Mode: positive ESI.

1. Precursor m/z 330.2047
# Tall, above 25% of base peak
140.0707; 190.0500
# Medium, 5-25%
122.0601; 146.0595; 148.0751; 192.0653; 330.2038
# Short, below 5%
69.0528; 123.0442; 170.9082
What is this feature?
By mass alone: 140.0707 C7H10NO2+, 122.0601 C7H8NO+. RT 2.6 min.

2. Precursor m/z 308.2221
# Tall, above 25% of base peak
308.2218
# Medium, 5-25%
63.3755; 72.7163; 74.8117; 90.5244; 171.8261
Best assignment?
Ion formula probably C18H30NO3+. This scan alone may not settle the call. RT 2.1 min.

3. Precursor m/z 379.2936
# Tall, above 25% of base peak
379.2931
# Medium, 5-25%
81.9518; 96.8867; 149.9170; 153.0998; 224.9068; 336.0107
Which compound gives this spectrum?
Ion formula probably C20H40N2NaO3+. This scan alone may not settle the call. RT 5.7 min.

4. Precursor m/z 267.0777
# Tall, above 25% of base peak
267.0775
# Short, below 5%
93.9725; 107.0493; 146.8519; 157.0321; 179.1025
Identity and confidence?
Ion formula probably C10H16N2NaO3S+. (p = 0.51). RT 2.2 min.

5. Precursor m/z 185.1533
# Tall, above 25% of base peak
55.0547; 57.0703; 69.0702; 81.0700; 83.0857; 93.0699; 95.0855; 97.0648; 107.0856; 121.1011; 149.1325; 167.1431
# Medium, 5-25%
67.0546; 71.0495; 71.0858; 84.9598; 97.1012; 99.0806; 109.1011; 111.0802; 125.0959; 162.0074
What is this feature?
Fragment formulas: 149.1325 C11H17+, 107.0856 C8H11+, 93.0699 C7H9+, 83.0857 C6H11+, 69.0702 C5H9+, 55.0547 C4H7+. [M+H]+ of C11H20O2; probably delta-Undecalactone, CCCCCCC1CCCC(=O)O1 or a near isomer. (p = 0.80). RT 6.9 min.
Chance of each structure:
  16% delta-Undecalactone, CCCCCCC1CCCC(=O)O1 as [M+H]+
  6% 11-hydroxyundecanoic acid, O=C(O)CCCCCCCCCCO as [M+H-H2O]+
  4% CCCCCCC1(C)CCC(=O)O1 as [M+H]+
  74% not listed

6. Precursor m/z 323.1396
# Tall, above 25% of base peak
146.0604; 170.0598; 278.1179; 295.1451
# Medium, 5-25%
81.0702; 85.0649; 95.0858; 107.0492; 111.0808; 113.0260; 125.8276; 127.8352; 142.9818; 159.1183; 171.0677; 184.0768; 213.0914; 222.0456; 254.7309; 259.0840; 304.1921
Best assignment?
Ranked ion formulas (unconfirmed): C19H19N2O3+ 0.23. Neutral losses: CO to 295.1451, CH3NO to 278.1179. By mass alone: 111.0808 C7H11O+, 107.0492 C7H7O+, 95.0858 C7H11+, 85.0649 C5H9O+, 81.0702 C6H9+. RT 3.6 min.

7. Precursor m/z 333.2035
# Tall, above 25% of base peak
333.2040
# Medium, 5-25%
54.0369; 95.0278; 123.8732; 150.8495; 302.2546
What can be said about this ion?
Ion formula probably C18H30NaO4+. This scan alone may not settle the call. RT 5.3 min.

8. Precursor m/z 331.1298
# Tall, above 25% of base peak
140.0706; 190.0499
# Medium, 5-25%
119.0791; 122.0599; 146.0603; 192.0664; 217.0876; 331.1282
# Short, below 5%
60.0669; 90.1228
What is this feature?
By mass alone: 140.0706 C7H10NO2+, 122.0599 C7H8NO+. RT 2.2 min.

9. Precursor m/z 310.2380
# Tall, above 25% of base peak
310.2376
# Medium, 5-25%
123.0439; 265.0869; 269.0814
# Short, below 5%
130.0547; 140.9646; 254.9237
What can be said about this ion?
Composition C18H32NO3+; not identified further. This scan alone may not settle the call. RT 2.8 min.

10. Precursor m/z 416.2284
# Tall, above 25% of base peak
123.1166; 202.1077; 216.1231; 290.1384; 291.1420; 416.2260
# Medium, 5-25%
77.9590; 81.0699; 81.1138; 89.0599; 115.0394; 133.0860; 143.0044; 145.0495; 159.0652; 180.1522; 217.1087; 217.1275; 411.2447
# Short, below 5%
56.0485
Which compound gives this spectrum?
C20H34NO8+; most likely C20H33NO8 as [M+H]+. No structure assigned. This scan alone may not settle the call. (p = 0.87). RT 2.6 min.

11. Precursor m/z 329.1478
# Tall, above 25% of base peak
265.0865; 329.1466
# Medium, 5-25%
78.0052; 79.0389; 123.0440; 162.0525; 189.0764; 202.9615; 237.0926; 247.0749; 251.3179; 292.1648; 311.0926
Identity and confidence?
By mass alone: 123.0440 C7H7O2+, 79.0389 C2H7O3+. RT 2.7 min.

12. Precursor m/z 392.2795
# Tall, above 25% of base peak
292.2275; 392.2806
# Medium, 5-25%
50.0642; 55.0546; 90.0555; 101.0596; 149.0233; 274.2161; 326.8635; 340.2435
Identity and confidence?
Main product ions: 292.2275 C18H30NO2+, 274.2161 C18H28NO+, 149.0233 C8H5O3+, 101.0596 C5H9O2+. Ion formula probably C23H38NO4+. (p = 0.74). RT 4.1 min.

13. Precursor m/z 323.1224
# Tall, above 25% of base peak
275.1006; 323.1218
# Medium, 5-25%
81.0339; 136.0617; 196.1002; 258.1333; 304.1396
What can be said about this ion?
By mass alone: 136.0617 C5H6N5+, 81.0339 C5H5O+. Often a marker: 136.0617 (protonated adenine); isomers are possible. RT 0.6 min.

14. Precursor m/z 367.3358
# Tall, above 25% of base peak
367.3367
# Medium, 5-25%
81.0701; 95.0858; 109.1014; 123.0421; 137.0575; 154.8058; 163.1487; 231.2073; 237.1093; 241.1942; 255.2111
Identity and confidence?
Ion formula probably C27H43+. This scan alone may not settle the call. RT 7.0 min.

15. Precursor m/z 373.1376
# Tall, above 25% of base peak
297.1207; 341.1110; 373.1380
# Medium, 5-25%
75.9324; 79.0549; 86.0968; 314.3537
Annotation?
Ion formula probably C17H22N2NaO6+. This ion alone may not settle the call. (p = 0.66). RT 2.7 min.

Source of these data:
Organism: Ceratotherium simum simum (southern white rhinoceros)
Instrument: Q Exactive
Preparation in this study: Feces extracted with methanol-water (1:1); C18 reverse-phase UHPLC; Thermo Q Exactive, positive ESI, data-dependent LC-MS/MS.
Run details: health: healthy; material: feces; method: C18 reverse phase, positive ESI, Q Exactive; sex: female; latitude and longitude as deposited: 32.88 N, 117.23 W; extract: methanol-water (1:1); setting: zoo
Data set: SD Zoo - Rhino fecal samples 2019
